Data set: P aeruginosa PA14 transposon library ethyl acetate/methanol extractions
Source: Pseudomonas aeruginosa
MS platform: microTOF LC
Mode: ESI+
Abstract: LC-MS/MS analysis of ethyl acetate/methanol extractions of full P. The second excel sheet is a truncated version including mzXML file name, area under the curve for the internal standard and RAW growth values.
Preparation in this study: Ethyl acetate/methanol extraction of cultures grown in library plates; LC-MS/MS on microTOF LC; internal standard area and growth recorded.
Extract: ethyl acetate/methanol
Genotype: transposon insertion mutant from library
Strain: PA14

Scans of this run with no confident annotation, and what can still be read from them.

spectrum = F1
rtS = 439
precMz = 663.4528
MZ:608.3893, ab:34
MZ:607.3942, ab:10, label:C38H56O4P+ loss of C4H8
MZ:606.3784, ab:5
MZ:559.1188, ab:8
MZ:553.3240, ab:5
MZ:552.3237, ab:22
MZ:551.3276, ab:78, label:C34H48O4P+ loss of C8H16
MZ:508.4158, ab:5
MZ:497.2744, ab:9
MZ:496.2711, ab:24
MZ:495.2623, ab:100, label:C30H40O4P+ loss of C12H24
MZ:440.2075, ab:19
MZ:439.2013, ab:39, label:C26H32O4P+
MZ:435.4678, ab:5
MZ:384.1373, ab:10
MZ:383.1357, ab:32
MZ:363.1687, ab:7, label:C20H28O4P+
MZ:327.0707, ab:9
MZ:307.1134, ab:4
MZ:256.1418, ab:6
MZ:251.0464, ab:10
END
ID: [M+H]+ of C42H63O4P, probably Tris(2,4-di-tert-butylphenyl)phosphate, CC(C)(C)c1ccc(OP(=O)(Oc2ccc(C(C)(C)C)cc2C(C)(C)C)Oc2ccc(C(C)(C)C)cc2C(C)(C)C)c(C(C)(C)C)c1.
Structure candidates for C42H63O4P [M+H]+, most likely first: Tris(2,4-di-tert-butylphenyl)phosphate, CC(C)(C)c1ccc(OP(=O)(Oc2ccc(C(C)(C)C)cc2C(C)(C)C)Oc2ccc(C(C)(C)C)cc2C(C)(C)C)c(C(C)(C)C)c1, p=83%; other, p=17%

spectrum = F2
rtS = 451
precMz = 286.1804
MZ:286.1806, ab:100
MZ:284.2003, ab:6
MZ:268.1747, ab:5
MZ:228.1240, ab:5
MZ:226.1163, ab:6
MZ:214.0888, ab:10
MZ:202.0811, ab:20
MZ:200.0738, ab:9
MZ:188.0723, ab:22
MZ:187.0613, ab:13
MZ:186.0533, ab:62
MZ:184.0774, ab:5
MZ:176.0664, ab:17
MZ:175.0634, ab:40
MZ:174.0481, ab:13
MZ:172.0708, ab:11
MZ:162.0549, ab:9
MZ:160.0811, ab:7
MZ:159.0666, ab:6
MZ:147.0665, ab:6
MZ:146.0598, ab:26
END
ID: Probably not a sample metabolite as such: calcium adduct ion, CaC15H29NNa+.

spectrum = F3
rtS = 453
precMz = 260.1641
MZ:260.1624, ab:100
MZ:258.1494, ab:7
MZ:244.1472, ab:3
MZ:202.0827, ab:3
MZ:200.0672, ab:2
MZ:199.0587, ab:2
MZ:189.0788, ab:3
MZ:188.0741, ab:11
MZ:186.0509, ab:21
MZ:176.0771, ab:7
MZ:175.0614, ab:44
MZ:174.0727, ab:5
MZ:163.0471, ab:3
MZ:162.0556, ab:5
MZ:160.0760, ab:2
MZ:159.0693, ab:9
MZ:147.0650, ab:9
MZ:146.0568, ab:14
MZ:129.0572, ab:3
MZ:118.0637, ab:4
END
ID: Ion C16H22NO2+, likely [M+H]+ of C16H21NO2; structure open.

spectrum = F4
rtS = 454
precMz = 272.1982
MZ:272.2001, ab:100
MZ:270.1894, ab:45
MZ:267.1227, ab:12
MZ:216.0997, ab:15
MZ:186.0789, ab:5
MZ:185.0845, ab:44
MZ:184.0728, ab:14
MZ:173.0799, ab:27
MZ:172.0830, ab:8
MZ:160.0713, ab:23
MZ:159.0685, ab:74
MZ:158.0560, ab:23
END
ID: Probably not a sample metabolite as such: magnesium adduct ion, MgC13H27N3Na+. This scan alone may not settle the call.

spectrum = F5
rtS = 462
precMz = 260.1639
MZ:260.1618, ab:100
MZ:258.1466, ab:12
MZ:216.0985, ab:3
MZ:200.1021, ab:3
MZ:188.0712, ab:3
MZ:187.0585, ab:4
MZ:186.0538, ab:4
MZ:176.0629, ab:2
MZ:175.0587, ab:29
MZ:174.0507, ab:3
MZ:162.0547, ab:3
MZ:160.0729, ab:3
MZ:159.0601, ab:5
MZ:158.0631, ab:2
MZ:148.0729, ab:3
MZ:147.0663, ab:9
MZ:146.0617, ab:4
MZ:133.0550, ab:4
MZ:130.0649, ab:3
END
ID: Tentative composition C16H22NO2+. This scan alone may not settle the call.

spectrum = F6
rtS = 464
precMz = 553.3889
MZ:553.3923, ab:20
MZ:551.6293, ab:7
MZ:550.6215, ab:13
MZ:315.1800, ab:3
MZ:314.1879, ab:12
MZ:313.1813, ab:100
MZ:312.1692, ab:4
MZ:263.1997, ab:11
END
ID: Tentative composition C30H58NaO5S+.
Structure candidates for C30H58O5S [M+Na]+, most likely first: Didodecyl 3,3'-sulphinylbispropionate, CCCCCCCCCCCCOC(=O)CC[S+]([O-])CCC(=O)OCCCCCCCCCCCC, p=37%; other, p=63%

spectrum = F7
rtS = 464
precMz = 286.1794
MZ:286.1799, ab:100, label:precursor
MZ:284.3014, ab:3
MZ:284.1694, ab:3
MZ:270.0896, ab:4
MZ:240.1401, ab:3, label:C16H18NO+ loss of C2H6O
MZ:228.1058, ab:3
MZ:204.0882, ab:3
MZ:202.0826, ab:17
MZ:198.0976, ab:4
MZ:188.0687, ab:9, label:C11H10NO2+ loss of C7H14
MZ:187.0561, ab:6
MZ:186.1951, ab:3
MZ:186.0539, ab:57, label:C11H8NO2+ loss of C7H16
MZ:184.0814, ab:6
MZ:177.0866, ab:4
MZ:175.0617, ab:45
MZ:174.0560, ab:11, label:C10H8NO2+ loss of C8H16
MZ:172.0728, ab:5
MZ:170.0802, ab:3
MZ:161.0430, ab:5
MZ:160.0738, ab:3, label:C10H10NO+ loss of C8H14O
MZ:159.0637, ab:5
MZ:158.0560, ab:3
MZ:147.0650, ab:8
MZ:146.0579, ab:13
MZ:128.0454, ab:5
MZ:122.0585, ab:4, label:C7H8NO+ loss of C11H16O
MZ:116.0364, ab:3
MZ:105.0754, ab:4
MZ:104.0521, ab:3
END
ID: Ion C18H24NO2+, likely [M+H]+ of C18H23NO2; structure open. This scan alone may not settle the call.
Structure candidates for C18H23NO2 [M+H]+, most likely first: 1-hydroxy-2-(non-1-en-1-yl)quinolin-4-one, CCCCCCCC=Cc1cc(=O)c2ccccc2n1O, p=30%; CCCCCCCC=Cc1[nH]c2ccccc2c(=O)c1O (in silico), p=6%; other, p=64%

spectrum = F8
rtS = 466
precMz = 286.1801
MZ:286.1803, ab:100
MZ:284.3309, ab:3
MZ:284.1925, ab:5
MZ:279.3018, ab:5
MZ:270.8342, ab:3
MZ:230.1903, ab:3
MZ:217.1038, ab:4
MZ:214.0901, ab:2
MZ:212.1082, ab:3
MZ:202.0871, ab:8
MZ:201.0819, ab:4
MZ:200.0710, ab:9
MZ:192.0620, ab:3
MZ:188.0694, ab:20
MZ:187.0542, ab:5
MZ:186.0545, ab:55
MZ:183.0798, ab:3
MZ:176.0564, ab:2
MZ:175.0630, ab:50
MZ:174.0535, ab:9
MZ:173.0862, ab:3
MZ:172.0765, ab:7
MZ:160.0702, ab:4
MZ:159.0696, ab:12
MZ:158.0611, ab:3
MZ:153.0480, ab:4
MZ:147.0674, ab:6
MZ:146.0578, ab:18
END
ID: Probably not a sample metabolite as such: calcium adduct ion, CaC15H29NNa+.
